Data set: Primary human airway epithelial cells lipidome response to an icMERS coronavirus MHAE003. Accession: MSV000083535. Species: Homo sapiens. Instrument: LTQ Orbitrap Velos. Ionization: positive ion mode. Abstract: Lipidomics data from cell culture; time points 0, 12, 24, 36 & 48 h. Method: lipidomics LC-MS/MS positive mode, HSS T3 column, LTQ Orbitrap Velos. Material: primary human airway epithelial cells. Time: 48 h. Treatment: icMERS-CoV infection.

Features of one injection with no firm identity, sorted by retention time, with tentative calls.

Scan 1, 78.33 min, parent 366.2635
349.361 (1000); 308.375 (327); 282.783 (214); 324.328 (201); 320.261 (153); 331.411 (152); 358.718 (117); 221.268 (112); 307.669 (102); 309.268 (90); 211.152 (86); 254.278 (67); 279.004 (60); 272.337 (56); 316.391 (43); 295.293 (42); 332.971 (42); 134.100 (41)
Tentative composition C21H36NO4+. This scan alone may not settle the call. Some main peaks are unassigned, so the spectrum may be mixed.

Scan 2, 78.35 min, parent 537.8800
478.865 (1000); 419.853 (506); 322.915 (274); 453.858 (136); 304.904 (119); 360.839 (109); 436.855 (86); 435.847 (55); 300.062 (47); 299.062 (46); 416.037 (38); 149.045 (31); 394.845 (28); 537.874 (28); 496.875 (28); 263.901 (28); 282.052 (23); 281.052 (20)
Likely inorganic or metal-containing ion. (p = 0.80)

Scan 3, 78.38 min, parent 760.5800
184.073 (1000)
A weak lead: PC 34:1, C42H82NO8P, [M+H]+. This scan alone may not settle the call. (p = 0.56).
Fragment ions: m/z 184.073 C5H15NO4P+

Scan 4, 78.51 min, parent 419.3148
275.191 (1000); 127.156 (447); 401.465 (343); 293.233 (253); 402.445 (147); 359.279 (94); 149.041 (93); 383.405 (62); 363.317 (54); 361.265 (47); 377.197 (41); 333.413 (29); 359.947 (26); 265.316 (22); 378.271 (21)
Tentative composition C26H43O4+. This scan alone may not settle the call. Some main peaks are unassigned, so the spectrum may be mixed.

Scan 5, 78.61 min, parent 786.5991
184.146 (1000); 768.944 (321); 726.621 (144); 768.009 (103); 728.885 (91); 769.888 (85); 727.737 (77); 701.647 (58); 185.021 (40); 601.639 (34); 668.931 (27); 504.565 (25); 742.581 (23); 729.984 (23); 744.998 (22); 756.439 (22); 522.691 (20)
Tentative composition C44H85NO8P+. (p = 0.83).
Fragment ions: m/z 185.021 C4H10O6P+

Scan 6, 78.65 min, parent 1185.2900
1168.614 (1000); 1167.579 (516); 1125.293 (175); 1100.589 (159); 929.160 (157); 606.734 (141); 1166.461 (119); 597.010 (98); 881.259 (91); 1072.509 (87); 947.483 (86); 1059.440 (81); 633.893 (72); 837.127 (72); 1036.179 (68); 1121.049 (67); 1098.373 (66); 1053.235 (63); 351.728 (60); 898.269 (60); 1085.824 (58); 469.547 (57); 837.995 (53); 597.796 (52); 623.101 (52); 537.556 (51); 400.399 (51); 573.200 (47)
Tentative composition C54H57O30+.

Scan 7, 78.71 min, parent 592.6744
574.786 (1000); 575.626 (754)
Tentative composition C41H86N+.

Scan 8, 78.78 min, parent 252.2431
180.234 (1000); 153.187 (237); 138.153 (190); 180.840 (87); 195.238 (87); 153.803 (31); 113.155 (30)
Composition C15H30N3+; not identified further. This scan alone may not settle the call. Some main peaks are unassigned, so the spectrum may be mixed.

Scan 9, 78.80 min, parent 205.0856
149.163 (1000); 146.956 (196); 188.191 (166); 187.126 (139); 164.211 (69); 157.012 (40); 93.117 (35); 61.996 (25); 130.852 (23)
Tentative composition C12H13O3+. This scan alone may not settle the call. Some main peaks are unassigned, so the spectrum may be mixed.

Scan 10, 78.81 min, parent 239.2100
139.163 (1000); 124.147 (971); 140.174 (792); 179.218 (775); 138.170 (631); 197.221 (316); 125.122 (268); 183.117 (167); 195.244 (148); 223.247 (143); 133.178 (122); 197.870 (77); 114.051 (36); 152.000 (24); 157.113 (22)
Composition C14H27N2O+; not identified further. This scan alone may not settle the call. Some main peaks are unassigned, so the spectrum may be mixed.

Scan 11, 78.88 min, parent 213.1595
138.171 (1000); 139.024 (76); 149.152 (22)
Composition C11H21N2O2+; not identified further. This scan alone may not settle the call. Some main peaks are unassigned, so the spectrum may be mixed.

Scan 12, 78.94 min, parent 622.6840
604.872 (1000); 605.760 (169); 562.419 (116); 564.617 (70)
Tentative composition C42H88NO+. This scan alone may not settle the call.

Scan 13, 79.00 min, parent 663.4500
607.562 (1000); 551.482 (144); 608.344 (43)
Composition C42H64O4P+; not identified further. This scan alone may not settle the call. Some main peaks are unassigned, so the spectrum may be mixed.

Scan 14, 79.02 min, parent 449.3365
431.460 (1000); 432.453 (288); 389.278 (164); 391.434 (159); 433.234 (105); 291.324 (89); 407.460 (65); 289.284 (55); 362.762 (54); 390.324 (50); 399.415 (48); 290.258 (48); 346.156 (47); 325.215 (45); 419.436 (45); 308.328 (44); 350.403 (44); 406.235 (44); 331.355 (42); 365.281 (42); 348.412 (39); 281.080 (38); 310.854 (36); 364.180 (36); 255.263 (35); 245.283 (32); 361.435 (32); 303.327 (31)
Tentative composition C26H45N2O4+. This scan alone may not settle the call.

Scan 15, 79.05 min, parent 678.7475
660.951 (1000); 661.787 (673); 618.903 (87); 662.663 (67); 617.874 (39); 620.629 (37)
Likely inorganic or metal-containing ion. This scan alone may not settle the call. (p = 0.78)

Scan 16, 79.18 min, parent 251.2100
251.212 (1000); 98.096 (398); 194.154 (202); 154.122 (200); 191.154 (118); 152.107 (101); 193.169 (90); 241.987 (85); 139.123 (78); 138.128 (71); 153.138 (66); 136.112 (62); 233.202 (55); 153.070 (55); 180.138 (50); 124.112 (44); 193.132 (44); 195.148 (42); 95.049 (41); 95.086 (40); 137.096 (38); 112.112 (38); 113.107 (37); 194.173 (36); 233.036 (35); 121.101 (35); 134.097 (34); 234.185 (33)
Neutral losses: C4H8 to 195.148. Candidate ion formulas, none certain: C15H27N2O+, score 0.87. Top candidate: [M+H]+ of C15H26N2O. Assuming C15H27N2O+: assigned ions: 234.185 C15H24NO+, 233.202 C15H25N2+, 195.148 C11H19N2O+, 194.154 C12H20NO+, 193.169 C12H21N2+, 191.154 C12H19N2+, 180.138 C11H18NO+, 154.122 C9H16NO+, 153.138 C9H17N2+, 152.107 C9H14NO+, 139.123 C8H15N2+, 138.128 C9H16N+, 137.096 C9H13O+, 136.112 C9H14N+, 134.097 C9H12N+, 124.112 C8H14N+, 121.101 C9H13+, 113.107 C6H13N2+, 112.112 C7H14N+, 98.096 C6H12N+, 95.086 C7H11+, 95.049 C6H7O+.

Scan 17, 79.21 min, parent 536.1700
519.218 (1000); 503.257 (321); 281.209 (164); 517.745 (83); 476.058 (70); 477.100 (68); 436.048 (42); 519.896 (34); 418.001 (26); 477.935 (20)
Likely siloxane background ion. This scan alone may not settle the call. (p = 0.93)

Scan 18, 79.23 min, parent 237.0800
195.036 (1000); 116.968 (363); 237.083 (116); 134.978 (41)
Likely calcium adduct ion: CaC8H21O3S+. (p = 0.93)

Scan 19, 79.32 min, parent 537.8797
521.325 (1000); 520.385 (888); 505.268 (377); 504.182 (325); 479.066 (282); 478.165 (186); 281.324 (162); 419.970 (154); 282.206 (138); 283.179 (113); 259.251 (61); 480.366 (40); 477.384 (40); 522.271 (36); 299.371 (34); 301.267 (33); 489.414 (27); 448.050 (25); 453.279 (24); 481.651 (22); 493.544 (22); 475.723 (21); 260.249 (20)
Likely inorganic or metal-containing ion. This scan alone may not settle the call. (p = 0.78)
